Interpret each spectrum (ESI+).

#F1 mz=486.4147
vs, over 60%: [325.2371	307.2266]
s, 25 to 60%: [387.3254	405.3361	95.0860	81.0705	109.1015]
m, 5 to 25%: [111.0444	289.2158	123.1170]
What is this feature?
Ion C28H56NO5+, likely [M+NH4]+ of C28H52O5; structure open. tR 12.2 min.

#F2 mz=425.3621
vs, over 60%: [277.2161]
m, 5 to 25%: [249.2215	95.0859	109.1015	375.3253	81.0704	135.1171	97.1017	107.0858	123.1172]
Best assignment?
Ion C26H49O4+, likely [M+H]+ of C26H48O4; structure open. Much of the strong signal is not assigned to this ion. tR 11.8 min.

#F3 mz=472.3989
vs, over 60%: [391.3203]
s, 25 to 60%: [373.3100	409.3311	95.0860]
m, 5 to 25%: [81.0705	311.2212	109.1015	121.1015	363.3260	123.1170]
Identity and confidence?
Ion C27H54NO5+, likely [M+NH4]+ of C27H50O5; structure open. tR 11.9 min.

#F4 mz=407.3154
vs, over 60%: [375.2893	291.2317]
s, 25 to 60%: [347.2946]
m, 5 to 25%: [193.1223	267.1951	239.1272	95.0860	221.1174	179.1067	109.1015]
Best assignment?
Best ion formula, uncertain: C25H43O4+. tR 11.5 min.
Assigned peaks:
375.2893 = C24H39O3+
347.2946 = C23H39O2+
291.2317 = C19H31O2+
221.1174 = C13H17O3+
193.1223 = C12H17O2+
179.1067 = C11H15O2+
109.1015 = C8H13+
95.0860 = C7H11+

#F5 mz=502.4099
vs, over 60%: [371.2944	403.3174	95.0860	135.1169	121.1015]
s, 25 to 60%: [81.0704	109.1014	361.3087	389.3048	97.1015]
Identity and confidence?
Ion C28H56NO6+, likely [M+NH4]+ of C28H52O6; structure open. Class: Fatty Acyls. tR 11.9 min.
Assigned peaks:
135.1169 = C10H15+
121.1015 = C9H13+
109.1014 = C8H13+
97.1015 = C7H13+
95.0860 = C7H11+
81.0704 = C6H9+

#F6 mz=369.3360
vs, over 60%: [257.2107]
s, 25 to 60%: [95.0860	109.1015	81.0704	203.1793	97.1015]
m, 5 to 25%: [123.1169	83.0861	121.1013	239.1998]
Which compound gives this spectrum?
Ion C23H45O3+, likely [M+H]+ of C23H44O3; structure open. tR 11.9 min.
Assigned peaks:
123.1169 = C9H15+
121.1013 = C9H13+
109.1015 = C8H13+
97.1015 = C7H13+
95.0860 = C7H11+
83.0861 = C6H11+
81.0704 = C6H9+

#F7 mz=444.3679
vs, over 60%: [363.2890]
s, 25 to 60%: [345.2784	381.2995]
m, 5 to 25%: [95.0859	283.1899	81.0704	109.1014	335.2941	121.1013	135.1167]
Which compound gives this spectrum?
Ion C25H50NO5+, likely [M+NH4]+ of C25H46O5; structure open. tR 11.5 min.

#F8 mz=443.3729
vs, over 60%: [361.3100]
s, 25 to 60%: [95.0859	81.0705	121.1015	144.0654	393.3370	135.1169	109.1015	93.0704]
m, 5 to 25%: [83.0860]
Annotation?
Ion C26H51O5+, likely [M+H]+ of C26H50O5; structure open. tR 11.6 min.
Assigned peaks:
393.3370 = C25H45O3+
135.1169 = C10H15+
121.1015 = C9H13+
109.1015 = C8H13+
95.0859 = C7H11+
93.0704 = C7H9+
83.0860 = C6H11+
81.0705 = C6H9+

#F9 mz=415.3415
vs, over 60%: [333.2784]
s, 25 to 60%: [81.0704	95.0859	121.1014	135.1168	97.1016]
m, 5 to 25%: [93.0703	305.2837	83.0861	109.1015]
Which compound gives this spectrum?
Ion C24H47O5+, likely [M+H]+ of C24H46O5; structure open. Class: Fatty Acyls. tR 11.5 min.
Assigned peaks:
135.1168 = C10H15+
121.1014 = C9H13+
109.1015 = C8H13+
97.1016 = C7H13+
95.0859 = C7H11+
93.0703 = C7H9+
83.0861 = C6H11+
81.0704 = C6H9+

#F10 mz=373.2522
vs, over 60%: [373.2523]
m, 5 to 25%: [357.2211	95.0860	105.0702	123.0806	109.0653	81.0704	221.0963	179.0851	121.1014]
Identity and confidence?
Small ions: 123.0806 C8H11O+, 121.1014 C9H13+, 109.0653 C7H9O+, 105.0702 C8H9+, 95.0860 C7H11+, 81.0704 C6H9+. tR 11.8 min.

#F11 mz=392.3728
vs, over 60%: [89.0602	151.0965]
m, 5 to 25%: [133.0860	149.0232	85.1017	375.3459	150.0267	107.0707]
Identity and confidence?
[M+NH4]+ of C22H46O4; probably 2-[2-(2-hexadecoxyethoxy)ethoxy]ethanol, CCCCCCCCCCCCCCCCOCCOCCOCCO or a near isomer. Class: Organooxygen compounds. tR 11.9 min.
Assigned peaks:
151.0965 = C6H15O4+
107.0707 = C4H11O3+
85.1017 = C6H13+
Candidates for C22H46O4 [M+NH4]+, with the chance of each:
2-[2-(2-hexadecoxyethoxy)ethoxy]ethanol, CCCCCCCCCCCCCCCCOCCOCCOCCO, p=71%
not listed, p=29%

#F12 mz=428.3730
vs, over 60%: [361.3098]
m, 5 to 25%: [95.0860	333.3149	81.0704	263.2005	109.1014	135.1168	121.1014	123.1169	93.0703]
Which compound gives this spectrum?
Ion C25H50NO4+, likely [M+NH4]+ of C25H46O4; structure open. tR 11.6 min.

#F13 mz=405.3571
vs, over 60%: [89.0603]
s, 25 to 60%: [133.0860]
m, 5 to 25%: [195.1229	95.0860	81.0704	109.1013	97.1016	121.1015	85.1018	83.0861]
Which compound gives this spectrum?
Best ion formula, uncertain: C23H49O5+. This ion alone may not settle the call. tR 11.6 min.
Assigned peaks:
195.1229 = C8H19O5+
121.1015 = C9H13+
109.1013 = C8H13+
97.1016 = C7H13+
95.0860 = C7H11+
85.1018 = C6H13+
83.0861 = C6H11+
81.0704 = C6H9+

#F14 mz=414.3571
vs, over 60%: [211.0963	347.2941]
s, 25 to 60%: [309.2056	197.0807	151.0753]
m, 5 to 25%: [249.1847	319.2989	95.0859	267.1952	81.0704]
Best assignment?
Ion C24H48NO4+, likely [M+NH4]+ of C24H44O4; structure open. tR 11.4 min.

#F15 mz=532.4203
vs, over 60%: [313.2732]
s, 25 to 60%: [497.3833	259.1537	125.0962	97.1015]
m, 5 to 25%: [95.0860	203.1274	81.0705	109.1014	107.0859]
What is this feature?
Ion formula C29H58NO7+; adduct and structure open. Class: Glycerolipids. tR 11.9 min.
Assigned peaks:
259.1537 = C13H23O5+
203.1274 = C10H19O4+
125.0962 = C8H13O+
109.1014 = C8H13+
107.0859 = C8H11+
97.1015 = C7H13+
95.0860 = C7H11+
81.0705 = C6H9+

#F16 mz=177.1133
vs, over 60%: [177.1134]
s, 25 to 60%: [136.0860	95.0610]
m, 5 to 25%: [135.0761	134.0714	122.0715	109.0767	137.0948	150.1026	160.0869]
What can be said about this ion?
Ion formula C9H13N4+; adduct and structure open. tR 12.2 min.
Assigned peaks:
177.1134 = C9H13N4+ (precursor)
160.0869 = C9H10N3+
150.1026 = C8H12N3+
137.0948 = C7H11N3+•
134.0714 = C7H8N3+
122.0715 = C6H8N3+
109.0767 = C6H9N2+
95.0610 = C5H7N2+

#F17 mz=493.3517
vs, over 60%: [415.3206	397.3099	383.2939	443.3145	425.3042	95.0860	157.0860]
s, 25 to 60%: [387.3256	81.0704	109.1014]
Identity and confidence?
Ion C29H49O6+, likely [M+H]+ of C29H48O6; structure open. tR 11.9 min.
Assigned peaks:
415.3206 = C27H43O3+
157.0860 = C8H13O3+
109.1014 = C8H13+
95.0860 = C7H11+
81.0704 = C6H9+

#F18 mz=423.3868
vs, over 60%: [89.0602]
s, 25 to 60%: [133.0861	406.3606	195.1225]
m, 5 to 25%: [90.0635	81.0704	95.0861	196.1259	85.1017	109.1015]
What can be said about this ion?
Best ion formula, uncertain: C23H52NO5+. What was isolated is the M+1 isotope of that ion. tR 11.6 min.

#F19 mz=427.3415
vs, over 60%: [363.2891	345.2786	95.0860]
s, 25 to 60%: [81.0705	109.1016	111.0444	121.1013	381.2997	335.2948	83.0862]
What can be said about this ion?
Ion C25H47O5+, likely [M+H]+ of C25H46O5; structure open. tR 11.6 min.
Assigned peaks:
335.2948 = C22H39O2+
121.1013 = C9H13+
111.0444 = C6H7O2+
109.1016 = C8H13+
95.0860 = C7H11+
83.0862 = C6H11+
81.0705 = C6H9+

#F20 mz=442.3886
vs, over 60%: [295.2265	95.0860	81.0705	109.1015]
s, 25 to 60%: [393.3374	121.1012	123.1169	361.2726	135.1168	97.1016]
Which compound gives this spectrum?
Ion formula C26H52NO4+; adduct and structure open. tR 11.4 min.
Assigned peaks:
393.3374 = C25H45O3+
135.1168 = C10H15+
123.1169 = C9H15+
121.1012 = C9H13+
109.1015 = C8H13+
97.1016 = C7H13+
95.0860 = C7H11+
81.0705 = C6H9+

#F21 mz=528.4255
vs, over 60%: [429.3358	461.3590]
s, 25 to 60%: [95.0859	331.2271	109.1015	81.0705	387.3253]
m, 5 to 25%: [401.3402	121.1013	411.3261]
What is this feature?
Ion C30H58NO6+, likely [M+NH4]+ of C30H54O6; structure open. tR 11.8 min.
Assigned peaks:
411.3261 = C28H43O2+
121.1013 = C9H13+
109.1015 = C8H13+
95.0859 = C7H11+
81.0705 = C6H9+

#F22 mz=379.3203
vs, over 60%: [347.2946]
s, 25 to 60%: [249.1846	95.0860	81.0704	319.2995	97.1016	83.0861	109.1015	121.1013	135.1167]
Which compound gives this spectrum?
A weak lead: FA 23:3;O methyl ester, C24H42O3, [M+H]+. tR 11.7 min.
Assigned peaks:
347.2946 = C23H39O2+
319.2995 = C22H39O+
135.1167 = C10H15+
121.1013 = C9H13+
109.1015 = C8H13+
97.1016 = C7H13+
95.0860 = C7H11+
83.0861 = C6H11+
81.0704 = C6H9+

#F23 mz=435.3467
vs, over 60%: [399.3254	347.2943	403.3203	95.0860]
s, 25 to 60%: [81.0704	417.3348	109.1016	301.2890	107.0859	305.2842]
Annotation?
Ion formula C27H47O4+; adduct and structure open. tR 12.1 min.
Assigned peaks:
305.2842 = C21H37O+
301.2890 = C22H37+
109.1016 = C8H13+
107.0859 = C8H11+
95.0860 = C7H11+
81.0704 = C6H9+

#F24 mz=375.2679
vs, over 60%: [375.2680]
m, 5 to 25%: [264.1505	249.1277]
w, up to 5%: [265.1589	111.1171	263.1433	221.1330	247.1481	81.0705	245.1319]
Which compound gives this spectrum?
Best ion formula, uncertain: C27H35O+. tR 12.1 min.
Assigned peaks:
375.2680 = C27H35O+ (precursor)
265.1589 = C19H21O+
263.1433 = C19H19O+
249.1277 = C18H17O+
247.1481 = C19H19+
221.1330 = C17H17+
111.1171 = C8H15+
81.0705 = C6H9+

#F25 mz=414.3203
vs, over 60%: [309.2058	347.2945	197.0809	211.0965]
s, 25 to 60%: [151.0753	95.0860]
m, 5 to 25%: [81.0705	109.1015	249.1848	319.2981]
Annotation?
Small ions: 109.1015 C8H13+, 95.0860 C7H11+, 81.0705 C6H9+. tR 11.5 min.

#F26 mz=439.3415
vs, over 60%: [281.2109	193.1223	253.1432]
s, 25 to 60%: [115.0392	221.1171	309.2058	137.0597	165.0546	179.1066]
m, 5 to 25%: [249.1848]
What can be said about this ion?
Ion C26H47O5+, likely [M+H]+ of C26H46O5; structure open. Class: Fatty Acyls. tR 11.5 min.
Assigned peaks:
281.2109 = C17H29O3+
253.1432 = C14H21O4+
249.1848 = C16H25O2+
221.1171 = C13H17O3+
193.1223 = C12H17O2+
179.1066 = C11H15O2+
165.0546 = C9H9O3+
137.0597 = C8H9O2+
115.0392 = C5H7O3+

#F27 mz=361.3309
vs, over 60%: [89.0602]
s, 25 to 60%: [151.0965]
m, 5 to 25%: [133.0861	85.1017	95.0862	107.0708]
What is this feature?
[M+H]+ of C21H44O4; probably 2-[2-(2-pentadecoxyethoxy)ethoxy]ethanol, CCCCCCCCCCCCCCCOCCOCCOCCO or a near isomer. Class: Organooxygen compounds. tR 11.6 min.
Assigned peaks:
151.0965 = C6H15O4+
107.0708 = C4H11O3+
95.0862 = C7H11+
85.1017 = C6H13+
Candidates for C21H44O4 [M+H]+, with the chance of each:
2-[2-(2-pentadecoxyethoxy)ethoxy]ethanol, CCCCCCCCCCCCCCCOCCOCCOCCO, p=73%
not listed, p=27%

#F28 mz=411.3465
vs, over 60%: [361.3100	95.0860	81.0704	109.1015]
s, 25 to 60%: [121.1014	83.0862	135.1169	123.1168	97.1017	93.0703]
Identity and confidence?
Ion C25H47O4+, likely [M+H]+ of C25H46O4; structure open. tR 11.5 min.
Assigned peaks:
135.1169 = C10H15+
123.1168 = C9H15+
121.1014 = C9H13+
109.1015 = C8H13+
97.1017 = C7H13+
95.0860 = C7H11+
93.0703 = C7H9+
83.0862 = C6H11+
81.0704 = C6H9+

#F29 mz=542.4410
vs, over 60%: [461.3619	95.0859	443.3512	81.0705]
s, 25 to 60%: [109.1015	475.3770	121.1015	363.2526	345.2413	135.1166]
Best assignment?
Ion C31H60NO6+, likely [M+NH4]+ of C31H56O6; structure open. tR 11.6 min.
Assigned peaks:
135.1166 = C10H15+
121.1015 = C9H13+
109.1015 = C8H13+
95.0859 = C7H11+
81.0705 = C6H9+

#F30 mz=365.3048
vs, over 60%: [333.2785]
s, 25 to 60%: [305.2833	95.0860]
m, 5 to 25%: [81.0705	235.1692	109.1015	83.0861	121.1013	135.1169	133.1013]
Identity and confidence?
Ion formula C23H41O3+; adduct and structure open. tR 11.5 min.
Assigned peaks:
235.1692 = C15H23O2+
135.1169 = C10H15+
121.1013 = C9H13+
109.1015 = C8H13+
95.0860 = C7H11+
83.0861 = C6H11+
81.0705 = C6H9+

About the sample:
Source given for the study: environmental samples
MS platform: Q Exactive
Preparation in this study: Seawater spiked with xenobiotics, stored at pH 2 or pH 7 for 20 h, solid phase extraction on PPL resin, LC-MS on Q Exactive.
Time: 20 h
Setting: coastal seawater pier
Storage ph: 2
Treatment: xenobiotic mix spike
Material: seawater extracted on PPL resin
Dose: 0 ng
Dataset: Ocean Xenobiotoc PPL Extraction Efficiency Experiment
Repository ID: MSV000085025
